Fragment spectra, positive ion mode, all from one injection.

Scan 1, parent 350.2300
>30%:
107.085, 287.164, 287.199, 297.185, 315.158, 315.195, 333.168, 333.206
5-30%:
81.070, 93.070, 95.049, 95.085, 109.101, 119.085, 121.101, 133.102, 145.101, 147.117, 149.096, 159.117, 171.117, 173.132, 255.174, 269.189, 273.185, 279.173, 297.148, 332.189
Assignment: By mass alone: 173.132 C13H17+, 149.096 C10H13O+, 147.117 C11H15+, 119.085 C9H11+, 109.101 C8H13+, 107.085 C8H11+, 95.085 C7H11+, 95.049 C6H7O+, 93.070 C7H9+, 81.070 C6H9+. Retention 536 s.

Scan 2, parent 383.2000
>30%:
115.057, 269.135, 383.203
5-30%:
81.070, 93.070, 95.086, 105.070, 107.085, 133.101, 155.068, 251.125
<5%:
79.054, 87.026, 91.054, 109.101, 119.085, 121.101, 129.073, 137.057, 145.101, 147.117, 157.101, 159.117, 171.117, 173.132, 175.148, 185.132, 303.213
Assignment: By mass alone: 173.132 C13H17+, 159.117 C12H15+, 119.085 C9H11+, 109.101 C8H13+, 107.085 C8H11+, 105.070 C8H9+, 95.086 C7H11+, 93.070 C7H9+, 91.054 C7H7+, 81.070 C6H9+. Retention 536 s.

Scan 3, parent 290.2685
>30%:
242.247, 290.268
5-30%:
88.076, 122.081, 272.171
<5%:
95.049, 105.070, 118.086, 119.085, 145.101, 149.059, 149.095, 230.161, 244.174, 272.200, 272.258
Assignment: Best ion formula, uncertain: C16H36NO3+. Retention 537 s.
Peak formulas, by exact mass: 290.268 precursor; 272.258 C16H34NO2+ loss of H2O; 242.247 C15H32NO+ loss of CH4O2; 122.081 C4H12NO3+; 119.085 C9H11+; 118.086 C5H12NO2+; 105.070 C8H9+; 95.049 C6H7O+; 88.076 C4H10NO+

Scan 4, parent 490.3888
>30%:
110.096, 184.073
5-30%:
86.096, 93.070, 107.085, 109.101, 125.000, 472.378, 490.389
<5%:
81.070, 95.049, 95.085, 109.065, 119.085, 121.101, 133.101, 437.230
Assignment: Precursor loses H2O to 472.378. By mass alone: 110.096 C7H12N+, 109.101 C8H13+, 107.085 C8H11+, 93.070 C7H9+, 86.096 C5H12N+. Retention 540 s.

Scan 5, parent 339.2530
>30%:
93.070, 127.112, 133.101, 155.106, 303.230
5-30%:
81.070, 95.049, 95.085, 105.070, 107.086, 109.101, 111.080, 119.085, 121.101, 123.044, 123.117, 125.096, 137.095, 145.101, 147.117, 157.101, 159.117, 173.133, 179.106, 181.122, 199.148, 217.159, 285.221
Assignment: Ion C20H35O4+, likely [M+H]+ of C20H34O4; structure open. Retention 541 s.
Peak formulas, by exact mass: 303.230 C20H31O2+ loss of 2 H2O; 285.221 C20H29O+ loss of 3 H2O; 181.122 C11H17O2+; 179.106 C11H15O2+; 173.133 C13H17+; 159.117 C12H15+; 157.101 C12H13+; 155.106 C9H15O2+; 147.117 C11H15+; 137.095 C9H13O+; 127.112 C8H15O+; 125.096 C8H13O+; 123.117 C9H15+; 123.044 C7H7O2+; 119.085 C9H11+; 111.080 C7H11O+; 109.101 C8H13+; 107.086 C8H11+; 105.070 C8H9+; 95.085 C7H11+; 95.049 C6H7O+; 93.070 C7H9+; 81.070 C6H9+

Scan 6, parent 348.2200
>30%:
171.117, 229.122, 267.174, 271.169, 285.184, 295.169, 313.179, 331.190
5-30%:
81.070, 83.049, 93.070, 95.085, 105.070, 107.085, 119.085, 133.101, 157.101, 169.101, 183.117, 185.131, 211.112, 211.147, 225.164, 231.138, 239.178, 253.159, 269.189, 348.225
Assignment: By mass alone: 171.117 C13H15+, 169.101 C13H13+, 157.101 C12H13+, 119.085 C9H11+, 107.085 C8H11+, 105.070 C8H9+, 95.085 C7H11+, 93.070 C7H9+, 83.049 C5H7O+, 81.070 C6H9+. Retention 545 s.

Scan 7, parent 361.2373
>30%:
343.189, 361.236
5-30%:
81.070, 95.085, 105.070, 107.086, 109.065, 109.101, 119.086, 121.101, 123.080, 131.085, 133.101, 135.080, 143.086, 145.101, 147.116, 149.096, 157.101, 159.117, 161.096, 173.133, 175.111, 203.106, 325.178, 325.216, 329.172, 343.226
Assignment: The ion is C22H33O4+. Retention 545 s.
Peak formulas, by exact mass: 361.236 precursor; 343.226 C22H31O3+ loss of H2O; 325.216 C22H29O2+ loss of 2 H2O; 203.106 C13H15O2+; 175.111 C12H15O+; 173.133 C13H17+; 161.096 C11H13O+; 159.117 C12H15+; 157.101 C12H13+; 149.096 C10H13O+; 147.116 C11H15+; 143.086 C11H11+; 135.080 C9H11O+; 131.085 C10H11+; 123.080 C8H11O+; 119.086 C9H11+; 109.101 C8H13+; 109.065 C7H9O+; 107.086 C8H11+; 105.070 C8H9+; 95.085 C7H11+; 81.070 C6H9+

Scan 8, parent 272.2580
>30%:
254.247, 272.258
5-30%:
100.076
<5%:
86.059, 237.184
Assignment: Ion C16H34NO2+, likely [M+H]+ of C16H33NO2; structure open. Retention 546 s.
Structure candidates for C16H33NO2 [M+H]+, most likely first: CCCCCCCCCCCCN1CCOC(O)C1 (in silico) 0.11; none of these 0.89
Peak formulas, by exact mass: 272.258 precursor; 254.247 C16H32NO+ loss of H2O; 100.076 C5H10NO+; 86.059 C4H8NO+

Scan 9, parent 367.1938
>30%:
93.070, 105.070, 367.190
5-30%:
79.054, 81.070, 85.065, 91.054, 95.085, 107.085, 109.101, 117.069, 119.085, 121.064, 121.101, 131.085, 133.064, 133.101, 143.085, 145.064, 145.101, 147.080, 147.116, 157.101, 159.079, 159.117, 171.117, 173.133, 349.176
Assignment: Tentative formulas, best first: C20H31O4S+, score 0.72. Top candidate: [M+H]+ of C20H30O4S. If C20H31O4S+: fragment formulas: 173.133 C13H17+, 171.117 C13H15+, 159.117 C12H15+, 159.079 C11H11O+, 157.101 C12H13+, 147.116 C11H15+, 147.080 C10H11O+, 145.064 C10H9O+, 143.085 C11H11+, 133.064 C9H9O+, 131.085 C10H11+, 121.064 C8H9O+, 119.085 C9H11+, 117.069 C9H9+, 109.101 C8H13+, 107.085 C8H11+, 105.070 C8H9+, 95.085 C7H11+, 93.070 C7H9+, 91.054 C7H7+, 85.065 C5H9O+, 81.070 C6H9+, 79.054 C6H7+. Retention 548 s.

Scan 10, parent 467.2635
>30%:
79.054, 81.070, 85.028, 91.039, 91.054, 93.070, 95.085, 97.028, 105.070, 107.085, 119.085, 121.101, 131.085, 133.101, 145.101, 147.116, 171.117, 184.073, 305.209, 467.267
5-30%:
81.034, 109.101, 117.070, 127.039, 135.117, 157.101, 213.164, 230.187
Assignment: Tentative formulas, best first: C25H39O8+, score 0.84. If C25H39O8+: peaks explained: 305.209 C19H29O3+, 171.117 C13H15+, 157.101 C12H13+, 147.116 C11H15+, 135.117 C10H15+, 131.085 C10H11+, 127.039 C6H7O3+, 119.085 C9H11+, 117.070 C9H9+, 109.101 C8H13+, 107.085 C8H11+, 105.070 C8H9+, 97.028 C5H5O2+, 95.085 C7H11+, 93.070 C7H9+, 91.054 C7H7+, 91.039 C3H7O3+, 85.028 C4H5O2+, 81.070 C6H9+, 81.034 C5H5O+, 79.054 C6H7+. Precursor loses C6H10O5 to 305.209. Retention 548 s.

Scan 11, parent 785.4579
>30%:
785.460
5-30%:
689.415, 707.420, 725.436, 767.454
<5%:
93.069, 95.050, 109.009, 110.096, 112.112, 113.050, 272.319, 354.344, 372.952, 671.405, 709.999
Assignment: Precursor loses C2H4O2 to 725.436. By mass alone: 112.112 C7H14N+, 110.096 C7H12N+, 95.050 C6H7O+, 93.069 C7H9+. Retention 548 s.

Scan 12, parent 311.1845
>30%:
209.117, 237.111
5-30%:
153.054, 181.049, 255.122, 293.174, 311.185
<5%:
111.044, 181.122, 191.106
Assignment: Ion C17H27O5+, likely [M+H]+ of C17H26O5; structure open. Retention 551 s.
Peak formulas, by exact mass: 311.185 precursor; 293.174 C17H25O4+ loss of H2O; 255.122 C13H19O5+ loss of C4H8; 237.111 C13H17O4+ loss of C4H10O; 209.117 C12H17O3+; 191.106 C12H15O2+; 181.049 C9H9O4+; 153.054 C8H9O3+; 111.044 C6H7O2+

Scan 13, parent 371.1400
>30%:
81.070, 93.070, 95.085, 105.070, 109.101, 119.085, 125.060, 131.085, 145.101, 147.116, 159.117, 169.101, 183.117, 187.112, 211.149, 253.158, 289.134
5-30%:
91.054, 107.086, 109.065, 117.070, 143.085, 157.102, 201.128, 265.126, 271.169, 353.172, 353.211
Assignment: Tentative formulas, best first: C22H24ClO3+, score 0.20. By mass alone: 169.101 C13H13+, 159.117 C12H15+, 157.102 C12H13+, 147.116 C11H15+, 143.085 C11H11+, 131.085 C10H11+, 125.060 C7H9O2+, 119.085 C9H11+, 117.070 C9H9+, 109.101 C8H13+, 109.065 C7H9O+, 107.086 C8H11+, 105.070 C8H9+, 95.085 C7H11+, 93.070 C7H9+, 91.054 C7H7+, 81.070 C6H9+. Commonly read as 91.054 (benzyl or tropylium), though other structures fit. Retention 552 s.

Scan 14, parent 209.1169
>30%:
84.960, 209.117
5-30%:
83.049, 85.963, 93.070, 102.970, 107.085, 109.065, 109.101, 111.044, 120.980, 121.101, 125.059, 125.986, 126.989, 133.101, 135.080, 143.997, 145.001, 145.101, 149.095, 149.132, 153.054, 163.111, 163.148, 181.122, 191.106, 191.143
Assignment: The ion is C12H17O3+. A better scan would help confirm this. Some main peaks are unassigned, so the spectrum may be mixed. Retention 552 s.

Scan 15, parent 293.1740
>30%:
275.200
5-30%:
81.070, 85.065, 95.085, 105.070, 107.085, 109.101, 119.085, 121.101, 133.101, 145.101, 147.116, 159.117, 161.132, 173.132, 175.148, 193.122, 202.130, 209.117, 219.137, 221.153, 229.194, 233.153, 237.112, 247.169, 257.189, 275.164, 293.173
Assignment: Best ion formula, uncertain: C17H25O4+. Retention 553 s.
Peak formulas, by exact mass: 293.173 precursor; 275.164 C17H23O3+ loss of H2O; 247.169 C16H23O2+ loss of CH2O2; 237.112 C13H17O4+ loss of C4H8; 233.153 C15H21O2+ loss of C2H4O2; 221.153 C14H21O2+ loss of C3H4O2; 219.137 C14H19O2+ loss of C3H6O2; 209.117 C12H17O3+ loss of C5H8O; 193.122 C12H17O2+; 175.148 C13H19+; 173.132 C13H17+; 161.132 C12H17+; 159.117 C12H15+; 147.116 C11H15+; 119.085 C9H11+; 109.101 C8H13+; 107.085 C8H11+; 105.070 C8H9+; 95.085 C7H11+; 85.065 C5H9O+; 81.070 C6H9+

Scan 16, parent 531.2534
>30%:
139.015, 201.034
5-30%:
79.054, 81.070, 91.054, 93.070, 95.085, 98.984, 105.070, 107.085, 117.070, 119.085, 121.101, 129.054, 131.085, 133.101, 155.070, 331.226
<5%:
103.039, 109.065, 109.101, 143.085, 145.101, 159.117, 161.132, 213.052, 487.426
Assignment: Tentative formulas, best first: C27H40NaO9+, score 0.11. By mass alone: 155.070 C8H11O3+, 131.085 C10H11+, 129.054 C6H9O3+, 119.085 C9H11+, 117.070 C9H9+, 107.085 C8H11+, 105.070 C8H9+, 95.085 C7H11+, 93.070 C7H9+, 91.054 C7H7+, 81.070 C6H9+, 79.054 C6H7+. Retention 554 s.

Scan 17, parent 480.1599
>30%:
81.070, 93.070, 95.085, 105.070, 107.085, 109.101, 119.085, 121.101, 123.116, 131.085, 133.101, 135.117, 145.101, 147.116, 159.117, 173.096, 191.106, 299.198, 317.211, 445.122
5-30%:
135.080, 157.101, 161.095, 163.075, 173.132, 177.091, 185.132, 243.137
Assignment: Tentative formulas, best first: C21H26N3O10+, score 0.37. Precursor loses H2O + NH3 to 445.122. By mass alone: 173.132 C13H17+, 159.117 C12H15+, 157.101 C12H13+, 147.116 C11H15+, 135.117 C10H15+, 135.080 C9H11O+, 131.085 C10H11+, 123.116 C9H15+, 119.085 C9H11+, 109.101 C8H13+, 107.085 C8H11+, 105.070 C8H9+, 95.085 C7H11+, 93.070 C7H9+, 81.070 C6H9+. Retention 555 s.

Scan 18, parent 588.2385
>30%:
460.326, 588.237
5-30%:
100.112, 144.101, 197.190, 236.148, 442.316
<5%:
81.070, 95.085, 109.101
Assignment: By mass alone: 144.101 C7H14NO2+, 100.112 C6H14N+. Retention 555 s.

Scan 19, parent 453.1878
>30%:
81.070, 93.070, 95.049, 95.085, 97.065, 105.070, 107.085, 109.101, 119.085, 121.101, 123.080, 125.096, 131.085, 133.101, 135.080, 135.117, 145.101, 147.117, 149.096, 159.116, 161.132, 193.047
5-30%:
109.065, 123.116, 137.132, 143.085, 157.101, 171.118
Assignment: Ion C24H30NaO7+, likely [M+Na]+ of C24H30O7; structure open. A better scan would help confirm this. Retention 556 s.
Peak formulas, by exact mass: 193.047 C8H10NaO4+; 161.132 C12H17+; 159.116 C12H15+; 157.101 C12H13+; 149.096 C10H13O+; 147.117 C11H15+; 143.085 C11H11+; 137.132 C10H17+; 135.117 C10H15+; 135.080 C9H11O+; 131.085 C10H11+; 125.096 C8H13O+; 123.116 C9H15+; 123.080 C8H11O+; 119.085 C9H11+; 109.101 C8H13+; 109.065 C7H9O+; 107.085 C8H11+; 105.070 C8H9+; 97.065 C6H9O+; 95.085 C7H11+; 95.049 C6H7O+; 93.070 C7H9+; 81.070 C6H9+
